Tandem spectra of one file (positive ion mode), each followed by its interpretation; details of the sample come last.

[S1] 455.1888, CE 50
79.054,"39";81.070,"62" (C6H9+);84.081,"39";85.029,"43" (C4H5O2+);86.096,"46";95.086,"43" (C7H11+);119.085,"57" (C9H11+);147.833,"38";189.097,"120";279.157,"999" (C14H24NaO4+)
Which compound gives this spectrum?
Tentative composition C20H32NaO10+.

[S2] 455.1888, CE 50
81.070,"49" (C6H9+);93.070,"55" (C7H9+);107.086,"50" (C8H11+);165.091,"92" (C10H13O2+);189.097,"108";269.114,"164";270.118,"192";279.127,"47";279.157,"999" (C14H24NaO4+);395.200,"176"
Annotation?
C20H32NaO10+; most likely C20H32O10 as [M+Na]+. No structure assigned.

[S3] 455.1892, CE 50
81.070,"90" (C6H9+);93.070,"73" (C7H9+);95.085,"73" (C7H11+);107.086,"73" (C8H11+);165.091,"221" (C10H13O2+);269.115,"191";270.118,"191";279.157,"999" (C14H24NaO4+);297.138,"75";395.202,"231"
Identity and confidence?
C20H32NaO10+; most likely C20H32O10 as [M+Na]+. No structure assigned.

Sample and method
Species named by the depositors: Homo sapiens
Data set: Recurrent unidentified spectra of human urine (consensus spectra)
